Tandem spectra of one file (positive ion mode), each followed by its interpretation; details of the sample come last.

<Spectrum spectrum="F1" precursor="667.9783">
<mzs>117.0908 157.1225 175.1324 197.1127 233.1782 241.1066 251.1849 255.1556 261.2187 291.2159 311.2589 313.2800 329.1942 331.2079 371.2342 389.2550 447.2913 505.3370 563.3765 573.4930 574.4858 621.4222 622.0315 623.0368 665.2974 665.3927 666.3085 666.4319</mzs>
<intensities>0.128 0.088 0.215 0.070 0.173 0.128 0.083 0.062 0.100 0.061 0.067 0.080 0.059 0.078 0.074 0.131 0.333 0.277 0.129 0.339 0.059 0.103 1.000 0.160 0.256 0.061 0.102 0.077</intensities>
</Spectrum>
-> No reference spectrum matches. Formula: undetermined. Fragments with one fitting formula: 157.1225 C9H17O2+. Retention time: 483 s.

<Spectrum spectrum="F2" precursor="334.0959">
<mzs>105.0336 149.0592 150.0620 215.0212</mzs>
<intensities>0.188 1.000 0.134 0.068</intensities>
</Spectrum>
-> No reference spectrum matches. Formula: undetermined. Retention time: 335 s.

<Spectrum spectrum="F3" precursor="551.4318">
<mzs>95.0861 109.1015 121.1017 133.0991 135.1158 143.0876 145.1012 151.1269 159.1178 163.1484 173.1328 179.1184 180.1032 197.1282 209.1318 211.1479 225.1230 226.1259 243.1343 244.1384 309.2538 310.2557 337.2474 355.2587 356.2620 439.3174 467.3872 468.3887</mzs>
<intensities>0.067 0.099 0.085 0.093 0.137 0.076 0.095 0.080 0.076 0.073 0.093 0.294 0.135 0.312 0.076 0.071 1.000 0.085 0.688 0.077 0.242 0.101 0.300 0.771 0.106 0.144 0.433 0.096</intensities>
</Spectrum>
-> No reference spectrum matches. Formula: undetermined. Fragments with one fitting formula: 173.1328 C13H17+, 163.1484 C12H19+, 145.1012 C11H13+, 121.1017 C9H13+, 109.1015 C8H13+, 95.0861 C7H11+. Retention time: 510 s.

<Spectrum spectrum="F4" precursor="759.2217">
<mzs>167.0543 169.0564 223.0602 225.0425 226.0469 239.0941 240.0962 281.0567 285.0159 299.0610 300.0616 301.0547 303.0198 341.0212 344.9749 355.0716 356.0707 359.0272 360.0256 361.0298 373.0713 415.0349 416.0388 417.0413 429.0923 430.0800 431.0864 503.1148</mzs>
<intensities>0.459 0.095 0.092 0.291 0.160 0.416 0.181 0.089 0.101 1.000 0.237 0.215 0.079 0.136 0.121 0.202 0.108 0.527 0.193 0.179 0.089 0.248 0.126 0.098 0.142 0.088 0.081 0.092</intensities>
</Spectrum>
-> Likely siloxane background ion. Retention time: 697 s.

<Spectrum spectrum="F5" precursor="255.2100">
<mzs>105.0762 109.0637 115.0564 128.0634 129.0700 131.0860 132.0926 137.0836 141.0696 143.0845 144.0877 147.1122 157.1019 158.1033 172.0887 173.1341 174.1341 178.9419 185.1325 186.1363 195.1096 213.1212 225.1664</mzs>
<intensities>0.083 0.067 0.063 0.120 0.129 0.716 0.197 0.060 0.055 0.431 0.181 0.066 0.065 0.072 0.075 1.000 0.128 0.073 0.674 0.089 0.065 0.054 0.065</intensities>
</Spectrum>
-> Tentative composition C19H27+. Possibly formed in the source. Retention time: 398 s.
Peak formulas, by exact mass: 129.0700: C10H9+ loss of C9H18 | 131.0860: C10H11+ loss of C9H16 | 132.0926: C10H12+• | 141.0696: C11H9+ loss of C8H18 | 143.0845: C11H11+ loss of C8H16 | 157.1019: C12H13+ loss of C7H14 | 185.1325: C14H17+ loss of C5H10

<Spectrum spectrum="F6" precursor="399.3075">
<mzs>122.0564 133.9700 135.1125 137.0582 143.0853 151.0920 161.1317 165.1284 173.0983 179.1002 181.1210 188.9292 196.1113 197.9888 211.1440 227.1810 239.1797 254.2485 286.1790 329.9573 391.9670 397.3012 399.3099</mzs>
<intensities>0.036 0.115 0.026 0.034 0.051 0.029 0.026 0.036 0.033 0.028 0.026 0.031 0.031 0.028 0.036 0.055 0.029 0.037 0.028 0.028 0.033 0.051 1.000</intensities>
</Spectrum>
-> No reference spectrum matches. Formula: undetermined. Fragments with one fitting formula: 161.1317 C12H17+, 143.0853 C11H11+, 135.1125 C5H15N2O2+. Retention time: 401 s.

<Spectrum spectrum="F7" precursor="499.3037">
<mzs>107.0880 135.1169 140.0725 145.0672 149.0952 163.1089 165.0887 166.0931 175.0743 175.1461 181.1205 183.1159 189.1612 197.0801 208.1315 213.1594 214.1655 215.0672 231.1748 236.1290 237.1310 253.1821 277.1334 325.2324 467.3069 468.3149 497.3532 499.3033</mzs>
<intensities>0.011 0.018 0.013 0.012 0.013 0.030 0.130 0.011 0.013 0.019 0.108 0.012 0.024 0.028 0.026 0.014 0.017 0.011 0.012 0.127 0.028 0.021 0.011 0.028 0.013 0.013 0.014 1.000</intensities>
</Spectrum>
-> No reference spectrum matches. Formula: undetermined. Fragments with one fitting formula: 135.1169 C10H15+. Retention time: 449 s.

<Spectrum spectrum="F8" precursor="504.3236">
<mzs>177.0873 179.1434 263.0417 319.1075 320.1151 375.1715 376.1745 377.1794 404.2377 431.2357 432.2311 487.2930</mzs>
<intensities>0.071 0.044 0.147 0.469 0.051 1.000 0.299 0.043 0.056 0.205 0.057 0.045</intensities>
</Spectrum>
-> [M+NH4]+ of C29H43O4P; best candidate, uncertain: CC(C)(C)c1cc2c(c(C(C)(C)C)c1)OP(=O)(O)Oc1c(cc(C(C)(C)C)cc1C(C)(C)C)C2. Retention time: 409 s.
Possible structures for C29H43O4P [M+NH4]+ (probability): 0.59 CC(C)(C)c1cc2c(c(C(C)(C)C)c1)OP(=O)(O)Oc1c(cc(C(C)(C)C)cc1C(C)(C)C)C2 | 0.41 none of these
Peak formulas, by exact mass: 179.1434: C12H19O+ | 319.1075: C17H20O4P+ loss of C12H27N | 375.1715: C21H28O4P+ loss of C8H19N | 431.2357: C25H36O4P+ loss of C4H11N | 432.2311: C24H35NO4P+ loss of C5H12

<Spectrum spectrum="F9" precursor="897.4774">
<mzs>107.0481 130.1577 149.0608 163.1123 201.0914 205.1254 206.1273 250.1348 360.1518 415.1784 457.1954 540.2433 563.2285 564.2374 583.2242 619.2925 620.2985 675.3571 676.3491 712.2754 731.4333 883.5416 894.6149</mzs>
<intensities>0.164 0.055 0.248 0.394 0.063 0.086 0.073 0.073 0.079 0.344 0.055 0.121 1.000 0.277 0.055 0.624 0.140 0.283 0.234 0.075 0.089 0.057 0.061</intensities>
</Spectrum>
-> Tentative composition C53H69O12+. Retention time: 581 s.
Possible structures for C53H68O12 [M+H]+ (probability): 0.14 CC(C)(C)c1cc(CCC(=O)OCC(COC(=O)CCc2ccc(O)cc2)(COC(=O)CCc2ccc(O)cc2)COC(=O)CCc2cc(C(C)(C)C)c(O)c(C(C)(C)C)c2)ccc1O (in silico) | 0.86 none of these
Peak formulas, by exact mass: 107.0481: C7H7O+ | 163.1123: C11H15O+ | 201.0914: C13H13O2+ | 457.1954: C36H25+ | 563.2285: C32H35O9+ | 564.2374: C32H36O9+• | 619.2925: C36H43O9+

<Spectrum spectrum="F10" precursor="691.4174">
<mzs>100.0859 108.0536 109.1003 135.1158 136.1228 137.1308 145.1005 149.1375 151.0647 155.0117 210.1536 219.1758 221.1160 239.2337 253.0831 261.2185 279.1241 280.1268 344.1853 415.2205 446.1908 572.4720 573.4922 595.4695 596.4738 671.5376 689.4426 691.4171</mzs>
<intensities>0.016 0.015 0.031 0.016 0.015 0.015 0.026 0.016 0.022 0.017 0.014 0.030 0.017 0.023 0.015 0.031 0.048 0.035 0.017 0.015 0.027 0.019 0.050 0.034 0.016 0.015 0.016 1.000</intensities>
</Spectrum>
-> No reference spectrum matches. Formula: undetermined. Fragments with one fitting formula: 145.1005 C11H13+, 109.1003 C8H13+. Retention time: 484 s.

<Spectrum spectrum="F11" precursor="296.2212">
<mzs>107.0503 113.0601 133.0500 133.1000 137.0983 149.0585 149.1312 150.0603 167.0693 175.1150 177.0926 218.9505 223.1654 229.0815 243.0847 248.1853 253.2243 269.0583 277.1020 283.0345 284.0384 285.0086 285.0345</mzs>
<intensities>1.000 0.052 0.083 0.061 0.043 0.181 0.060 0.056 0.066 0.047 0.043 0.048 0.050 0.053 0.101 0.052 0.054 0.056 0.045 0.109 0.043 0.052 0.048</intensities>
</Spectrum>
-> Tentative composition C17H30NO3+. Retention time: 343 s.

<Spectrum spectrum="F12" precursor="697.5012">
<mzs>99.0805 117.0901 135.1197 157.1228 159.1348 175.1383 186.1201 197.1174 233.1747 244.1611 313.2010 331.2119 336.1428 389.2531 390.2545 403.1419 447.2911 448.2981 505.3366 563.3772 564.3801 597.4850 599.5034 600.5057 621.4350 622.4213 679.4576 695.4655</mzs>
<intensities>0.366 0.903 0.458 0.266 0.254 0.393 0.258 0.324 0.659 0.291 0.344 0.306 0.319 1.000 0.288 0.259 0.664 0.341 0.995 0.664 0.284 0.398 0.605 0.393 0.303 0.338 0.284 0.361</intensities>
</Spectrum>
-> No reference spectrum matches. Formula: undetermined. Fragments with one fitting formula: 157.1228 C9H17O2+, 99.0805 C6H11O+. Retention time: 493 s.

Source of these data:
Sample origin: Atta texana
Acquired on: maXis
Setting: fungus garden layer A
Extract: dichloromethane-methanol (2:1)
Material: fungus garden
Method: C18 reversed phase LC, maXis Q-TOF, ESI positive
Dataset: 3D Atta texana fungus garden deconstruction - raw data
Tags: Atta texana, Fungus-growing Atta texana
MassIVE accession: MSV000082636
